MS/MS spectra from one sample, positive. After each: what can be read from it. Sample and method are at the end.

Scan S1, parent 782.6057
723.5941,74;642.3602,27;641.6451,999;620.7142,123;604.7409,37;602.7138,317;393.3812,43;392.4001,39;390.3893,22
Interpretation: Best ion formula, uncertain: C45H85NO7P+. A better scan would help confirm this. Observed at 60.6 min.

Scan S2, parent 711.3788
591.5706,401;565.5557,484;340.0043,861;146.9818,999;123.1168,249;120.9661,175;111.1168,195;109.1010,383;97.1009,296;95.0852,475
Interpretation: Low-mass fragments fit 123.1168 C9H15+, 111.1168 C8H15+, 109.1010 C8H13+, 97.1009 C7H13+, 95.0852 C7H11+. No formula scored well. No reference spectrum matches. Observed at 60.9 min.

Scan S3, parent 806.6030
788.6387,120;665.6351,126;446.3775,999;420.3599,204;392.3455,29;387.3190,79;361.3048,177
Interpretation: Ion formula C47H85NO7P+; adduct and structure open. Likely class: Glycerophospholipids. A better scan would help confirm this. Confidence 0.95. Observed at 61.0 min.
Assigned peaks: 420.3599: C23H51NO3P+; 446.3775: C25H53NO3P+

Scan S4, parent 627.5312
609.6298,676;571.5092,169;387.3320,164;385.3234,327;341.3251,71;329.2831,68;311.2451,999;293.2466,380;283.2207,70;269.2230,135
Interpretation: Ion formula C41H71O4+; adduct and structure open. A better scan would help confirm this. Much of the strong signal is not assigned to this ion. Observed at 61.1 min.

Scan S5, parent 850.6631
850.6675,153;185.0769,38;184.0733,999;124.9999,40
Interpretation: Likely formula C50H92NO7P ([M+H]+, ion C50H93NO7P+). Confidence 0.79. Observed at 61.1 min.
Assigned peaks: 124.9999: C2H6O4P+; 184.0733: C5H15NO4P+; 850.6675: precursor

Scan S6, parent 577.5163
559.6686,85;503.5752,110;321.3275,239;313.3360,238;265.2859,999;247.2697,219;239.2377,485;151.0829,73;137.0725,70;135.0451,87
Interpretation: Ion formula C37H69O4+; adduct and structure open. A better scan would help confirm this. Much of the strong signal is not assigned to this ion. Observed at 61.1 min.

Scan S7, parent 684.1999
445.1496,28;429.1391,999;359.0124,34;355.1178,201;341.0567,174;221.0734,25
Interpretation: Likely siloxane background ion. A better scan would help confirm this. Confidence 0.93. Observed at 61.3 min.

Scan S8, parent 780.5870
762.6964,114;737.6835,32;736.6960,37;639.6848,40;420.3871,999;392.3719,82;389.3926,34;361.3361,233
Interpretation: Ion formula C45H83NO7P+; adduct and structure open. Likely class: Glycerophospholipids. A better scan would help confirm this. Confidence 0.98. Observed at 61.3 min.

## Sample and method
Sample origin: Homo sapiens
MS platform: LTQ Orbitrap Velos
Treatment: MERS-CoV delta4b mutant infection
Material: Calu-3 2B4 cells
Time: 0 hours
Method: lipidomics, positive mode
Project: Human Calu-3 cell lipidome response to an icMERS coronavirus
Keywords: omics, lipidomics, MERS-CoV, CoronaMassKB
